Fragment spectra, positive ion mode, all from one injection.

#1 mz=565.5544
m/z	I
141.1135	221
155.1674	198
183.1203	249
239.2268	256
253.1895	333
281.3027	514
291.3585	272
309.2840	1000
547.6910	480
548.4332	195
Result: By mass alone: 141.1135 C6H13N4+. Observed at 4499 s.

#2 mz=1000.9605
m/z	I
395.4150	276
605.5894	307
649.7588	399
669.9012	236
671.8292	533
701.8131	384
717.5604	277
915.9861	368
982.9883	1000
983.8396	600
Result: Tentative composition C65H126NO5+. Observed at 4497 s.

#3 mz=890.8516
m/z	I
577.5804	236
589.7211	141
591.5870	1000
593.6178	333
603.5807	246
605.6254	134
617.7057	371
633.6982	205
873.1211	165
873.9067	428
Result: Tentative composition C57H112NO5+. Observed at 4378 s.

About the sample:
Organism or sample type: Homo sapiens
Mass spectrometer: LTQ Orbitrap Velos
Preparation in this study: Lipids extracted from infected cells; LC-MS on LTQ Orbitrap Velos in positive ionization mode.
This injection: strain: 2B4; treatment: icSARS-CoV delta ORF6 mutant infection; time: 48 h post-infection; material: cells; dose: MOI 5; method: lipidomics, positive ionization, LTQ Orbitrap Velos
Project: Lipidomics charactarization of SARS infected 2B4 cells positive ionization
Tags: proteomics
